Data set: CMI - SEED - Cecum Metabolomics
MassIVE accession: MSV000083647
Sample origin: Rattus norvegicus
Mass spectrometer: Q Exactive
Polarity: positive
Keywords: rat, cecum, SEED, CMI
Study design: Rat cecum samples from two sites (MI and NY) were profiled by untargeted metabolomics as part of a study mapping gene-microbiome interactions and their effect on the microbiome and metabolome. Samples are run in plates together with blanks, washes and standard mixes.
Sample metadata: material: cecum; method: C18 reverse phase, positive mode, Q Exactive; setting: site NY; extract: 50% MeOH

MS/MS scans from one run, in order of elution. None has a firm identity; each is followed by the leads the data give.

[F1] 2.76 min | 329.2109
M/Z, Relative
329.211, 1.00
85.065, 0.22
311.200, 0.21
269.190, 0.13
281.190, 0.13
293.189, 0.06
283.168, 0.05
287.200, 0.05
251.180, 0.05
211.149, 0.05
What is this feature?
Precursor loses H2O to 311.200, 2 H2O to 293.189, C2H2O to 287.200, C2H4O2 to 269.190. Fragments with one fitting formula: 85.065 C5H9O+.

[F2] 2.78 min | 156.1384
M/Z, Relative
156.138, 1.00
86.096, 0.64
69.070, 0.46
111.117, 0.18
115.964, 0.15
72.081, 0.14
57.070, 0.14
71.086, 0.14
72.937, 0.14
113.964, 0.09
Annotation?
Tentatively the lipid FA 9:1 amide (C9H17NO, [M+H]+).
Peak formulas, by exact mass: 156.138 C9H18NO+ (precursor); 111.117 C8H15+ (loss of CH3NO); 86.096 C5H12N+ (loss of C4H6O); 72.081 C4H10N+ (loss of C5H8O); 71.086 C5H11+ (loss of C4H7NO); 69.070 C5H9+ (loss of C4H9NO); 57.070 C4H9+ (loss of C5H9NO)

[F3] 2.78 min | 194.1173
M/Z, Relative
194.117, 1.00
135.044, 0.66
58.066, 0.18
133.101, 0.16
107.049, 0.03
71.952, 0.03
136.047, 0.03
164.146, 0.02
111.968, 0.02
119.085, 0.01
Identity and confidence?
[M]+ of C11H16NO2; best candidate, uncertain: (4-carboxyphenyl)methyl-trimethylazanium, C[N+](C)(C)Cc1ccc(C(=O)O)cc1.
Peak formulas, by exact mass: 194.117 C11H16NO2+ (precursor); 135.044 C8H7O2+ (loss of C3H9N); 133.101 C10H13+ (loss of CH3NO2); 107.049 C7H7O+ (loss of C4H9NO); 58.066 C3H8N+
Chance of each structure for C11H16NO2 [M]+: (4-carboxyphenyl)methyl-trimethylazanium, C[N+](C)(C)Cc1ccc(C(=O)O)cc1 56%; (3-carboxyphenyl)methyl-trimethylazanium, C[N+](C)(C)Cc1cccc(C(=O)O)c1 6%; something else 38%

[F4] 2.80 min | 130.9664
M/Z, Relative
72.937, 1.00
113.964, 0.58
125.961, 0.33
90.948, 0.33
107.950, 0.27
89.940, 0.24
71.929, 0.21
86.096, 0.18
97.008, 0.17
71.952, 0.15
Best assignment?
Reads as inorganic or metal-containing ion.

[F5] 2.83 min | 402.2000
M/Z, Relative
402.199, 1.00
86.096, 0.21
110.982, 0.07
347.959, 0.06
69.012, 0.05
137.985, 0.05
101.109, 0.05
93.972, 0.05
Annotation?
Composition C19H29N3NaO5+; not identified further. This ion alone may not settle the call.

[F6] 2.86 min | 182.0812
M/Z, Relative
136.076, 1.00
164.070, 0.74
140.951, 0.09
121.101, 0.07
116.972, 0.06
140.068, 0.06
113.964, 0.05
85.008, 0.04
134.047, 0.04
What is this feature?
Likely formula C9H11NO3 ([M+H]+, ion C9H12NO3+).
Peak formulas, by exact mass: 164.070 C9H10NO2+ (loss of H2O); 136.076 C8H10NO+ (loss of CH2O2)
Chance of each structure for C9H11NO3 [M+H]+: Tyrosine, NC(Cc1ccc(O)cc1)C(=O)O 13%; something else 87%

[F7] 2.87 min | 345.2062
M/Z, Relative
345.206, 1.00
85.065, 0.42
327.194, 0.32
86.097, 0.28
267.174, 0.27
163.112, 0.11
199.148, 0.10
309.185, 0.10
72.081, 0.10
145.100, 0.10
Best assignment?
Precursor loses 2 H2O to 309.185, C6H10O4 to 199.148. Fragments with one fitting formula: 163.112 C11H15O+, 145.100 C11H13+, 86.097 C5H12N+, 85.065 C5H9O+, 72.081 C4H10N+.

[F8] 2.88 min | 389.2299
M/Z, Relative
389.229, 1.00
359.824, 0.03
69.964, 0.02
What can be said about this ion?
Tentative composition C21H34NaO5+. This scan alone may not settle the call.

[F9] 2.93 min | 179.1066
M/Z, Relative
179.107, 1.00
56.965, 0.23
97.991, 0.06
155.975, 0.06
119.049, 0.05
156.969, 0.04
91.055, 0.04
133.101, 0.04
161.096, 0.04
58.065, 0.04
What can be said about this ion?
Composition C11H15O2+; not identified further. This scan alone may not settle the call.

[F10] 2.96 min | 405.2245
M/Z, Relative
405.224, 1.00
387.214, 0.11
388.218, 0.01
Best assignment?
Likely formula C21H34O6 ([M+Na]+, ion C21H34NaO6+).
Peak formulas, by exact mass: 405.224 C21H34NaO6+ (precursor); 387.214 C21H32NaO5+ (loss of H2O)
Chance of each structure for C21H34O6 [M+Na]+: Sarcostin, CC(O)C1(O)CCC2(O)C3(O)CC=C4CC(O)CCC4(C)C3CC(O)C12C 16%; CC(O)C1(O)CCC2(O)C3CC=C4CC(O)CCC4(C)C3C(O)C2(O)C1C 3%; something else 81%

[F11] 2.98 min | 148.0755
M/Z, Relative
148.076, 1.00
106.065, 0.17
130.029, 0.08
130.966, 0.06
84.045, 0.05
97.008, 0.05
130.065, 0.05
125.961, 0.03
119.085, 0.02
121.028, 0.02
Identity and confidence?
Composition C9H10NO+; not identified further.

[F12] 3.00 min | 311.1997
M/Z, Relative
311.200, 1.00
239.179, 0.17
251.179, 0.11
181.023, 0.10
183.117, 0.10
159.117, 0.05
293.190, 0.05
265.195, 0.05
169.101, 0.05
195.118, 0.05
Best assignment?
Precursor loses H2O to 293.190, CH2O2 to 265.195, C2H4O2 to 251.179. Fragments with one fitting formula: 169.101 C13H13+, 159.117 C12H15+.

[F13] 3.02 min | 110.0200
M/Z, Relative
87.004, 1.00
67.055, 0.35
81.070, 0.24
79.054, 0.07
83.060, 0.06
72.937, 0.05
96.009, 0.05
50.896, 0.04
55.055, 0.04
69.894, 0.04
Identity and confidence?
Probably not a sample metabolite as such: magnesium adduct ion, MgC2H4N3O+. This scan alone may not settle the call.

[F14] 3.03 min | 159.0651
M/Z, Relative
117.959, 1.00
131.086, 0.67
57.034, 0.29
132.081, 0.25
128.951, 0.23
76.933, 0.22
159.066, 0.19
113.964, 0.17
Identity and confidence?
Reads as inorganic or metal-containing ion. This scan alone may not settle the call.

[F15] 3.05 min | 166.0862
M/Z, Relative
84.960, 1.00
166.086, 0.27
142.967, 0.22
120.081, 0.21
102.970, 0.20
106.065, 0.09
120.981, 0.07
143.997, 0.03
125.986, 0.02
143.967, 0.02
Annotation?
Composition C9H12NO2+; not identified further. Some main peaks are unassigned, so the spectrum may be mixed.

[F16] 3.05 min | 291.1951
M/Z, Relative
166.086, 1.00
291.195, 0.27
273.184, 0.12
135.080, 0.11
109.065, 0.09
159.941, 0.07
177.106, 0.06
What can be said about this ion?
Tentative composition C18H27O3+. Some main peaks are unassigned, so the spectrum may be mixed.

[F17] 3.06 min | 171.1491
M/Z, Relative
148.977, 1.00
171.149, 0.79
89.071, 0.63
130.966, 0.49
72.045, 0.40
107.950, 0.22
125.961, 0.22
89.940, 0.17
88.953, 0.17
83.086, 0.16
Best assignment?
Tentative composition C9H19N2O+. Some main peaks are unassigned, so the spectrum may be mixed.

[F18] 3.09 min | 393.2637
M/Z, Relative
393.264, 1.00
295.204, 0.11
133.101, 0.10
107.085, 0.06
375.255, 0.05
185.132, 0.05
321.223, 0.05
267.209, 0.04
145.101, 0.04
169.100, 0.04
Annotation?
Fragments with one fitting formula: 145.101 C11H13+, 133.101 C10H13+, 107.085 C8H11+. Ranked ion formulas (unconfirmed): C24H33N4O+ (77% of fragment height).

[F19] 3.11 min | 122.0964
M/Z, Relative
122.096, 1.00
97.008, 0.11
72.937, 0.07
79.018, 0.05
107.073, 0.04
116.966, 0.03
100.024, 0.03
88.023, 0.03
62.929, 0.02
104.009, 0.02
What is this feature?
Composition C8H12N+; not identified further. This scan alone may not settle the call.

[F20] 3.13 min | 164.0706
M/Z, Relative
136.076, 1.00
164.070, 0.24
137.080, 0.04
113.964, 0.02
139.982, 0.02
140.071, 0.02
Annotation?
Composition C9H10NO2+; not identified further. This scan alone may not settle the call.
Peak formulas, by exact mass: 164.070 C9H10NO2+ (precursor); 136.076 C8H10NO+ (loss of CO)
Chance of each structure for C9H11NO3 [M+H-H2O]+: Tyrosine, NC(Cc1ccc(O)cc1)C(=O)O 25%; something else 75%

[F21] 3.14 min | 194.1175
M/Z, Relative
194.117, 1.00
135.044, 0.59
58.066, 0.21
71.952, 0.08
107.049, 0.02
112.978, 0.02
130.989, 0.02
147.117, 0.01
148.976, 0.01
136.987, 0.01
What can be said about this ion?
[M]+ of C11H16NO2; best candidate, uncertain: (4-carboxyphenyl)methyl-trimethylazanium, C[N+](C)(C)Cc1ccc(C(=O)O)cc1.
Peak formulas, by exact mass: 194.117 C11H16NO2+ (precursor); 135.044 C8H7O2+ (loss of C3H9N); 58.066 C3H8N+
Chance of each structure for C11H16NO2 [M]+: (4-carboxyphenyl)methyl-trimethylazanium, C[N+](C)(C)Cc1ccc(C(=O)O)cc1 56%; (3-carboxyphenyl)methyl-trimethylazanium, C[N+](C)(C)Cc1cccc(C(=O)O)c1 6%; something else 38%

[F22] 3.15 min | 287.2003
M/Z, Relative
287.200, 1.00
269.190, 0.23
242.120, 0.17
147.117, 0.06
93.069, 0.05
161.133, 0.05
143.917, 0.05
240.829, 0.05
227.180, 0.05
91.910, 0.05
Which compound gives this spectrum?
Composition C19H27O2+; not identified further.

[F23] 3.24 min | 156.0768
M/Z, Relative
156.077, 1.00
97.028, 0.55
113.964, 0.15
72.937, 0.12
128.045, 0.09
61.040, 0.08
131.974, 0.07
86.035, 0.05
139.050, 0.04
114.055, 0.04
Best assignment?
Likely formula C6H9N3O2 ([M+H]+, ion C6H10N3O2+).
Peak formulas, by exact mass: 156.077 C6H10N3O2+ (precursor); 139.050 C6H7N2O2+ (loss of NH3); 128.045 C4H6N3O2+ (loss of C2H4); 114.055 C5H8NO2+ (loss of CH2N2); 97.028 C5H5O2+ (loss of CH5N3)
Chance of each structure for C6H9N3O2 [M+H]+: 5-ethyl-2-imino-1,3-diazinane-4,6-dione, CCC1C(=O)NC(=N)NC1=O 34%; 2-amino-3,5,6,7a-tetrahydrofuro[2,3-d]pyrimidin-4-ol, NC1=NC2OCCC2=C(O)N1 4%; something else 62%

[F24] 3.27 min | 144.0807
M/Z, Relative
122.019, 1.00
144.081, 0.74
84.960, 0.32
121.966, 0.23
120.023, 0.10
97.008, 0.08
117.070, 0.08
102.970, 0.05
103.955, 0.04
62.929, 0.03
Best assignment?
Composition C10H10N+; not identified further. Possibly formed in the source. Some main peaks are unassigned, so the spectrum may be mixed.

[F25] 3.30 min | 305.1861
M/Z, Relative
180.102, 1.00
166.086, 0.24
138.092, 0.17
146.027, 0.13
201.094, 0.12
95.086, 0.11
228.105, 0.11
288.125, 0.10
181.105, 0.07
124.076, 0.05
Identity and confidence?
Composition C17H25N2O3+; not identified further. This scan alone may not settle the call.
Peak formulas, by exact mass: 180.102 C10H14NO2+; 166.086 C9H12NO2+; 138.092 C8H12NO+; 124.076 C7H10NO+; 95.086 C7H11+

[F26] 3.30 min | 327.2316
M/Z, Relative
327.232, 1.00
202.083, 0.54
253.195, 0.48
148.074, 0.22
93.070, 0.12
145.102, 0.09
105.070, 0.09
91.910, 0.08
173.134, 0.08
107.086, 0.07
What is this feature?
Composition C22H31O2+; not identified further. This scan alone may not settle the call.

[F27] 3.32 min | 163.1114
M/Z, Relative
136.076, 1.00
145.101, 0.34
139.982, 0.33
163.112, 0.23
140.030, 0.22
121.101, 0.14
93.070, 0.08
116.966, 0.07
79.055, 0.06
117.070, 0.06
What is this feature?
Composition C11H15O+; not identified further. Some main peaks are unassigned, so the spectrum may be mixed.

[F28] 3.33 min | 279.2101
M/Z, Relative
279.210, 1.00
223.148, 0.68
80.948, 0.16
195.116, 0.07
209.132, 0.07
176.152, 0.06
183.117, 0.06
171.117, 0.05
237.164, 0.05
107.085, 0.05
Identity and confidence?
Tentative composition C21H27+. Possibly formed in the source.
Peak formulas, by exact mass: 279.210 C21H27+ (precursor); 237.164 C18H21+ (loss of C3H6); 223.148 C17H19+ (loss of C4H8); 209.132 C16H17+ (loss of C5H10); 195.116 C15H15+ (loss of C6H12); 183.117 C14H15+ (loss of C7H12); 171.117 C13H15+; 107.085 C8H11+

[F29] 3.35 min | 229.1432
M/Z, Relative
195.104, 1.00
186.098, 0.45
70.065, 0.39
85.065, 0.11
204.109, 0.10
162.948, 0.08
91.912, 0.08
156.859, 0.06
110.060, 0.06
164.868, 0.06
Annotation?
Fragments with one fitting formula: 85.065 C5H9O+, 70.065 C4H8N+.

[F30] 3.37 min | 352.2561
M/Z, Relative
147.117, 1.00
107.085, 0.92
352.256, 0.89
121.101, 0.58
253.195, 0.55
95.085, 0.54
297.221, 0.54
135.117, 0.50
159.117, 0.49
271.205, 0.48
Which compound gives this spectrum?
Fragments with one fitting formula: 147.117 C11H15+, 135.117 C10H15+, 121.101 C9H13+, 107.085 C8H11+, 95.085 C7H11+.

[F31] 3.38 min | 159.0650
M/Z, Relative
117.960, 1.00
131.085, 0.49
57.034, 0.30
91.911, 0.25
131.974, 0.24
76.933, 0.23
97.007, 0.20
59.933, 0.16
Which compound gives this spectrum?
Tentative composition C7H11O4+. This scan alone may not settle the call.

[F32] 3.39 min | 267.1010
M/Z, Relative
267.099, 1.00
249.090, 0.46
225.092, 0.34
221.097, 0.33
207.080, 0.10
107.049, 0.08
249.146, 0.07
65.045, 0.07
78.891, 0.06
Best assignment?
Precursor loses H2O to 249.090, CH2O2 to 221.097, C2H4O2 to 207.080. Fragments with one fitting formula: 107.049 C7H7O+.

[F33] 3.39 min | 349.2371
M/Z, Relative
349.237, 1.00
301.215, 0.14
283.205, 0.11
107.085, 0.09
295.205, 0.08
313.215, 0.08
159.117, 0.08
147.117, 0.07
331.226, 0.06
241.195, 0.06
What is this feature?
[M+H]+ of C21H32O4; best candidate, uncertain: Alfadolone, CC12CC(=O)C3C(CCC4CC(O)CCC43C)C1CCC2C(=O)CO.
Peak formulas, by exact mass: 349.237 C21H33O4+ (precursor); 331.226 C21H31O3+ (loss of H2O); 313.215 C21H29O2+ (loss of 2 H2O); 301.215 C20H29O2+ (loss of CH4O2); 295.205 C21H27O+ (loss of 3 H2O); 283.205 C20H27O+ (loss of CH6O3); 241.195 C18H25+; 159.117 C12H15+; 147.117 C11H15+; 107.085 C8H11+
Chance of each structure for C21H32O4 [M+H]+: Alfadolone, CC12CC(=O)C3C(CCC4CC(O)CCC43C)C1CCC2C(=O)CO 61%; CC(=O)C1(O)CCC2C3CCC4CC(O)CCC4(C)C3C(=O)CC21C 7%; CC12CCCCC1CCC1C2C2CC3(C(O)O2)C(C(=O)CO)CCC13 5%; CC12CCC(O)CC1CCC1C2C(=O)CC2(C)C1CCC(=O)C2(C)O 4%; something else 23%

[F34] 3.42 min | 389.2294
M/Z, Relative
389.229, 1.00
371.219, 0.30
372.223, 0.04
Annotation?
[M+Na]+ of C21H34O5; best candidate, uncertain: Arbaprostil, CCCCCC(C)(O)C=CC1C(O)CC(=O)C1CC=CCCCC(=O)O. Class: Fatty Acyls.
Peak formulas, by exact mass: 389.229 C21H34NaO5+ (precursor); 371.219 C21H32NaO4+ (loss of H2O)
Chance of each structure for C21H34O5 [M+Na]+: Arbaprostil, CCCCCC(C)(O)C=CC1C(O)CC(=O)C1CC=CCCCC(=O)O 65%; Prostaglandin E2 methyl ester, CCCCCC(O)C=CC1C(O)CC(=O)C1CC=CCCCC(=O)OC 4%; CCCCCC(O)C=CC1C(CCCCCCC(=O)O)=C(C=O)CC1O 3%; something else 28%
